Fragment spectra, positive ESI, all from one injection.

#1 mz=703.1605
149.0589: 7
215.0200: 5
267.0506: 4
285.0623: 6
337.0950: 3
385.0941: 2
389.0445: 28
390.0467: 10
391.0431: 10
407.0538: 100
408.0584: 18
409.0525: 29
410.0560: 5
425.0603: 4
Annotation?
Ranked ion formulas (unconfirmed): C28H35N2O17S+ 0.13. Eluted at 6.4 min.

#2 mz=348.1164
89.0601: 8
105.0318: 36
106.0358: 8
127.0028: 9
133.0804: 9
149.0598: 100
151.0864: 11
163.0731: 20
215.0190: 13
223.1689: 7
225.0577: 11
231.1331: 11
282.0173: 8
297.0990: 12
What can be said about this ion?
Small ions: 151.0864 C8H11N2O+, 127.0028 C5H3O4+, 89.0601 C4H9O2+. Eluted at 6.4 min.

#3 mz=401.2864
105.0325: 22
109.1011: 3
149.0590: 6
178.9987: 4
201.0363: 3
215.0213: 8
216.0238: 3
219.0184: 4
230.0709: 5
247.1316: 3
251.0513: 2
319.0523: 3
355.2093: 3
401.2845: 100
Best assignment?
Small ions: 109.1011 C8H13+. Eluted at 6.5 min.

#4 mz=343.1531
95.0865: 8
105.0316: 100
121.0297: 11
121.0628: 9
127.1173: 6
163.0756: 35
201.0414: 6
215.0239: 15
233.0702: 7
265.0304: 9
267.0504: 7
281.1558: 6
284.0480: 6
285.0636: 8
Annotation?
Ion formula C20H23O5+; adduct and structure open. Much of the strong signal is not assigned to this ion. Eluted at 6.6 min.

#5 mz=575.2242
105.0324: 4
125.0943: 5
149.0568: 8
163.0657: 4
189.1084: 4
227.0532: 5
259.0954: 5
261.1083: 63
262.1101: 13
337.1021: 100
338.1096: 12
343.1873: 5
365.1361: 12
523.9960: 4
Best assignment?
Ion formula probably C31H36NaO9+. Confidence 0.60. Eluted at 6.6 min.
Peak assignments: m/z 149.0568 C7H10NaO2+; m/z 227.0532 C10H11O6+; m/z 259.0954 C15H15O4+; m/z 261.1083 C13H18NaO4+; m/z 337.1021 C18H18NaO5+; m/z 343.1873 C19H28NaO4+

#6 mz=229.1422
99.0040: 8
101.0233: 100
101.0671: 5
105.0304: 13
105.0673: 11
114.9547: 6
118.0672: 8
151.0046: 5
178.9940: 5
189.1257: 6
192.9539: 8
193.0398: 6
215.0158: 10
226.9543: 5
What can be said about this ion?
Ion formula probably C12H21O4+. Confidence 0.64. Eluted at 6.6 min.
Peak assignments: m/z 101.0233 C4H5O3+
Structure candidates for C12H20O4 [M+H]+, most likely first: Octenylsuccinic acid, C=CCCCCCCOC(=O)CCC(=O)O 0.17; none of these 0.83

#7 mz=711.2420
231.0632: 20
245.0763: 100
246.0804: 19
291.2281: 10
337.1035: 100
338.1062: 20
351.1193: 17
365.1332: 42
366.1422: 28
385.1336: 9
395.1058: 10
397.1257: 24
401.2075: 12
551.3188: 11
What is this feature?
Ion formula probably C38H40NaO12+. A better scan would help confirm this. Confidence 0.75. Eluted at 6.7 min.
Peak assignments: m/z 231.0632 C11H12NaO4+; m/z 337.1035 C18H18NaO5+; m/z 351.1193 C19H20NaO5+; m/z 366.1422 C20H23NaO5+•; m/z 385.1336 C14H25O12+; m/z 401.2075 C25H30NaO3+

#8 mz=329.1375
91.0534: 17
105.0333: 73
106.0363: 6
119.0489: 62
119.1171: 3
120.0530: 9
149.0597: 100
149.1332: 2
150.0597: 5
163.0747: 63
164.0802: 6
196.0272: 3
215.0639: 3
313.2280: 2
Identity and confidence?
[M+H]+ of C19H20O5; best candidate, uncertain: 2-(2-benzoyloxyethoxy)ethyl 4-methylbenzoate, Cc1ccc(C(=O)OCCOCCOC(=O)c2ccccc2)cc1. Likely class: Benzene and substituted derivatives. Confidence 0.59. Eluted at 6.7 min.
Peak assignments: m/z 91.0534 C7H7+; m/z 105.0333 C7H5O+; m/z 119.0489 C8H7O+; m/z 149.0597 C9H9O2+; m/z 163.0747 C10H11O2+
Structure candidates for C19H20O5 [M+H]+, most likely first: 2-(2-benzoyloxyethoxy)ethyl 4-methylbenzoate, Cc1ccc(C(=O)OCCOCCOC(=O)c2ccccc2)cc1 0.59; none of these 0.41

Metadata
Species: Homo sapiens
Acquired on: maXis
Study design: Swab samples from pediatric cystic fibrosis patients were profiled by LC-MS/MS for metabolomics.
Method: maXis LC-MS/MS
Clinical group: pediatric cystic fibrosis
Dataset: Pediatric CF samples
Keywords: Cystic fibrosis, pediatric
